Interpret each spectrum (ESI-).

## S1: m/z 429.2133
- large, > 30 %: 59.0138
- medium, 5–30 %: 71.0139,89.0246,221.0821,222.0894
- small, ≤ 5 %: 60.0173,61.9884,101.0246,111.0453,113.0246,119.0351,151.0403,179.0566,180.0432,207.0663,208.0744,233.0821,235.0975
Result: C21H33O9-; most likely C21H34O9 as [M-H]-. No structure assigned. Collision energy 27.5.
Assigned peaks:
- 221.0821 C12H13O4-
- 89.0246 C3H5O3-
- 71.0139 C3H3O2-
- 59.0138 C2H3O2-

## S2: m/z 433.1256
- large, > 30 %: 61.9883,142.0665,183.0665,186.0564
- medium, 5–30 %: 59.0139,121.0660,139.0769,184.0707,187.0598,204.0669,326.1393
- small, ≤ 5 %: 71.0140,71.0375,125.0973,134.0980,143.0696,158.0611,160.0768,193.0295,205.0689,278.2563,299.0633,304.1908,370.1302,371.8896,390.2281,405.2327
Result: Fragments with one fitting formula: 142.0665 C10H8N-, 139.0769 C8H11O2-, 121.0660 C8H9O-, 59.0139 C2H3O2-. Ranked ion formulas (unconfirmed): C20H21N2O9- (score 0.21, explains 90%). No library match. Collision energy 27.5.

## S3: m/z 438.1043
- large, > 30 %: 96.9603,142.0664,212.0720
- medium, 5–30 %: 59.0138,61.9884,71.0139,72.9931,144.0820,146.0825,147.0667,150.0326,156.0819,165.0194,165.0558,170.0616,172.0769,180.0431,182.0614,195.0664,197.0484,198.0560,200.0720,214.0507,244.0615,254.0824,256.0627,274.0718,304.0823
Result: Fragments with one fitting formula: 156.0819 C11H10N-, 147.0667 C6H11O4-, 146.0825 C6H12NO3-, 144.0820 C10H10N-, 142.0664 C10H8N-, 72.9931 C2HO3-, 71.0139 C3H3O2-, 59.0138 C2H3O2-. Ranked ion formulas (unconfirmed): C20H24NO6S2- (score 0.20, explains 100%). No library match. Collision energy 27.5.

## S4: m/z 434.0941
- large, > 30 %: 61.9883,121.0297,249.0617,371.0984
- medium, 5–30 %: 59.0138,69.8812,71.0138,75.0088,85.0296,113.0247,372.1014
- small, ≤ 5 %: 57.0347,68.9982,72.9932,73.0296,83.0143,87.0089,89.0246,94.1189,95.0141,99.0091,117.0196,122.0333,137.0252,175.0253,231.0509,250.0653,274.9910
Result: Best ion formula, uncertain: C16H20NO13-. Collision energy 27.5.
Assigned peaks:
- 249.0617 C9H13O8-
- 121.0297 C7H5O2-
- 113.0247 C5H5O3-
- 85.0296 C4H5O2-
- 75.0088 C2H3O3-
- 71.0138 C3H3O2-
- 59.0138 C2H3O2-

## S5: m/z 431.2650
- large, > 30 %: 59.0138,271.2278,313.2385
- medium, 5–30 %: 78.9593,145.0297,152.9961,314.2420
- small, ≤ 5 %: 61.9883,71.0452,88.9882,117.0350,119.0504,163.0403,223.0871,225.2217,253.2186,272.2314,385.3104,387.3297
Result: Best ion formula, uncertain: C22H39O8-. Collision energy 27.5.
Assigned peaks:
- 313.2385 C18H33O4-
- 271.2278 C16H31O3-
- 145.0297 C9H5O2-
- 59.0138 C2H3O2-

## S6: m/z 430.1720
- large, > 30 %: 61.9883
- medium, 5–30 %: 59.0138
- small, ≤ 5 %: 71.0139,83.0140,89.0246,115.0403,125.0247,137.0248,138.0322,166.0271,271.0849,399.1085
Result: Fragments with one fitting formula: 59.0138 C2H3O2-. Ranked ion formulas (unconfirmed): C19H28NO10- (score 0.69, explains 89%). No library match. Collision energy 27.5.

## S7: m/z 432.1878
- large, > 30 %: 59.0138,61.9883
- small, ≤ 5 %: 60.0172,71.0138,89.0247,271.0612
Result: Best ion formula, uncertain: C19H30NO10-. Collision energy 27.5.
Assigned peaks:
- 59.0138 C2H3O2-

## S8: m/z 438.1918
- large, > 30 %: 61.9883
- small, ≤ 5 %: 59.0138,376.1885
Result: Best ion formula, uncertain: C25H28NO6-. Collision energy 27.5.

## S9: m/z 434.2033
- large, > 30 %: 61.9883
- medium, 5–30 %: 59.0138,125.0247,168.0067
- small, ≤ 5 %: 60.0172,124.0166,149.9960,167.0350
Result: Ranked ion formulas (unconfirmed): C19H32NO10- (score 0.59, explains 95%). If C19H32NO10-: peaks explained: 125.0247 C6H5O3-, 59.0138 C2H3O2-. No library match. Collision energy 27.5.

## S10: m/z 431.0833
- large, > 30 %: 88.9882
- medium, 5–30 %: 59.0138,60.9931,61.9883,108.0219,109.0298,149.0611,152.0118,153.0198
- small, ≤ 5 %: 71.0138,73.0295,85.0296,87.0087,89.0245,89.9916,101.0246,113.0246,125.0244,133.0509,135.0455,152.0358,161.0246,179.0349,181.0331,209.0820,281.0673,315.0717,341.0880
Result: Ranked ion formulas (unconfirmed): C17H19O13- (score 0.74, explains 94%); C21H20ClN2O4S- (score 0.16, explains 97%). If right, neutral C17H20O13, [M-H]-. If C17H19O13-: main product ions: 161.0246 C9H5O3-, 153.0198 C7H5O4-, 149.0611 C9H9O2-, 109.0298 C6H5O2-, 88.9882 C2HO4-, 60.9931 CHO3-, 59.0138 C2H3O2-. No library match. Collision energy 27.5.

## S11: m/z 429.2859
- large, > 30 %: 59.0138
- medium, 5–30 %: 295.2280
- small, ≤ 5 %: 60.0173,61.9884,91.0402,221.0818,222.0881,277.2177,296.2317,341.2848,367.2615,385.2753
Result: C23H41O7-; most likely C23H42O7 as [M-H]-. No structure assigned. Class: Fatty Acyls. Collision energy 27.5.
Assigned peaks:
- 295.2280 C18H31O3-
- 59.0138 C2H3O2-

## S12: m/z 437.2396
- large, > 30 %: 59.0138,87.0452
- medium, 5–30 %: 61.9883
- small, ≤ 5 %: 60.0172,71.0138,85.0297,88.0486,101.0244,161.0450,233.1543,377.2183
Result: Ranked ion formulas (unconfirmed): C20H37O10- (score 0.52, explains 80%); C21H33N4O6- (score 0.47, explains 83%). If C20H37O10-: assigned ions: 87.0452 C4H7O2-, 59.0138 C2H3O2-. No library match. Collision energy 27.5.

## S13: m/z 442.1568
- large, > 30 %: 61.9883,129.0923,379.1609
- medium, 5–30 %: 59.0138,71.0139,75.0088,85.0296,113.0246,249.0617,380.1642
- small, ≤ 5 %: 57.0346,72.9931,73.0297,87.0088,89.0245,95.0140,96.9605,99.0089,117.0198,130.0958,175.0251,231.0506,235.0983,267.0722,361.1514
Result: Ranked ion formulas (unconfirmed): C16H28NO13- (score 0.75, explains 91%). If C16H28NO13-: fragments: 249.0617 C9H13O8-, 129.0923 C7H13O2-, 113.0246 C5H5O3-, 99.0089 C4H3O3-, 85.0296 C4H5O2-, 75.0088 C2H3O3-, 71.0139 C3H3O2-, 59.0138 C2H3O2-. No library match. Collision energy 27.5.

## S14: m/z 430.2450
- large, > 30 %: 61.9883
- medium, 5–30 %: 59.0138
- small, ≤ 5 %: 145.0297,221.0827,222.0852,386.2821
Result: Best ion formula, uncertain: C21H36NO8-. Collision energy 27.5.
Assigned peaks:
- 221.0827 C12H13O4-
- 59.0138 C2H3O2-

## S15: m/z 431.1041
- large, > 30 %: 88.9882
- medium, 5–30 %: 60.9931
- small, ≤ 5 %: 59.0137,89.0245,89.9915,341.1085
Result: Ranked ion formulas (unconfirmed): C14H23O15- (score 0.88, explains 95%). If C14H23O15-: fragments: 89.0245 C3H5O3-, 88.9882 C2HO4-, 60.9931 CHO3-. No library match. Collision energy 27.5.

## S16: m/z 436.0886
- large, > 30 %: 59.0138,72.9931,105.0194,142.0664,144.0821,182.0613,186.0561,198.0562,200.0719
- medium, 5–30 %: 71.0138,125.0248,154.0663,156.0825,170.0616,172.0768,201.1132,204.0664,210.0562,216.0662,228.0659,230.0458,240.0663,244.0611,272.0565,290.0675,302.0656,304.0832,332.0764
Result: Ranked ion formulas (unconfirmed): C19H18NO11- (score 0.88, explains 96%). If right, neutral C19H19NO11, [M-H]-. If C19H18NO11-: main product ions: 304.0832 C15H14NO6-, 290.0675 C14H12NO6-, 272.0565 C14H10NO5-, 244.0611 C13H10NO4-, 240.0663 C14H10NO3-, 230.0458 C12H8NO4-, 228.0659 C13H10NO3-, 216.0662 C12H10NO3-, 210.0562 C13H8NO2-, 204.0664 C11H10NO3-, 200.0719 C12H10NO2-, 198.0562 C12H8NO2-, 186.0561 C11H8NO2-, 182.0613 C12H8NO-, 172.0768 C11H10NO-, 170.0616 C11H8NO-, 156.0825 C11H10N-, 154.0663 C11H8N-, 144.0821 C10H10N-, 142.0664 C10H8N-, 125.0248 C6H5O3-, 105.0194 C3H5O4-, 72.9931 C2HO3-, 71.0138 C3H3O2-, 59.0138 C2H3O2-. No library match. Collision energy 27.5.

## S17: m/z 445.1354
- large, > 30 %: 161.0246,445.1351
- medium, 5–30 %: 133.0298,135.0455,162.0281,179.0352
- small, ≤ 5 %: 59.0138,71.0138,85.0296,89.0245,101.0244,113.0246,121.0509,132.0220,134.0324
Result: Tentatively O=C(C=Cc1ccc(O)c(O)c1)OCC1OC(OCC(O)C(O)CO)C(O)C(O)C1O or a related isomer (C19H26O12, [M-H]-). Collision energy 27.5.
Possible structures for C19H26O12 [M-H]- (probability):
- 14% O=C(C=Cc1ccc(O)c(O)c1)OCC1OC(OCC(O)C(O)CO)C(O)C(O)C1O
- 3% O=C(C=Cc1ccc(O)c(O)c1)OC1C(O)C(CO)OC(OCC(O)C(O)CO)C1O (in silico)
- 3% O=C(C=Cc1ccc(O)c(O)c1)OCC(O)C(O)COC1OC(CO)C(O)C(O)C1O (in silico)
- 80% something else
Assigned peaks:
- 445.1351 C19H25O12- (precursor)
- 179.0352 C9H7O4-
- 161.0246 C9H5O3-
- 135.0455 C8H7O2-
- 133.0298 C8H5O2-
- 59.0138 C2H3O2-

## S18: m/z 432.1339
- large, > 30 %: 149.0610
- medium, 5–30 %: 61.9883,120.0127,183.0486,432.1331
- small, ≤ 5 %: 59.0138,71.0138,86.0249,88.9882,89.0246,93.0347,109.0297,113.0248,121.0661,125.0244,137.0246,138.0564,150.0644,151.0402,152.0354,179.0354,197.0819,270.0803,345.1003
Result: No formula scored well. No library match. Collision energy 27.5.

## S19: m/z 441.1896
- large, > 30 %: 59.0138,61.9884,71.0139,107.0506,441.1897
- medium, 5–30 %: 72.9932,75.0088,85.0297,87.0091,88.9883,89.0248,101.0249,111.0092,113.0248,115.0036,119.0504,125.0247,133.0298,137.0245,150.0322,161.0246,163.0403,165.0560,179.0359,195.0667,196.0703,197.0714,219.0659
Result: Fragments with one fitting formula: 125.0247 C6H5O3-, 115.0036 C4H3O4-, 113.0248 C5H5O3-, 111.0092 C5H3O3-, 107.0506 C7H7O-, 101.0249 C4H5O3-, 89.0248 C3H5O3-, 87.0091 C3H3O3-, 85.0297 C4H5O2-, 75.0088 C2H3O3-, 72.9932 C2HO3-, 71.0139 C3H3O2-, 59.0138 C2H3O2-. No formula scored well. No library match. Collision energy 27.5.

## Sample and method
Species named by the depositors: Ziziphus jujuba
Mass spectrometer: Q Exactive
Study: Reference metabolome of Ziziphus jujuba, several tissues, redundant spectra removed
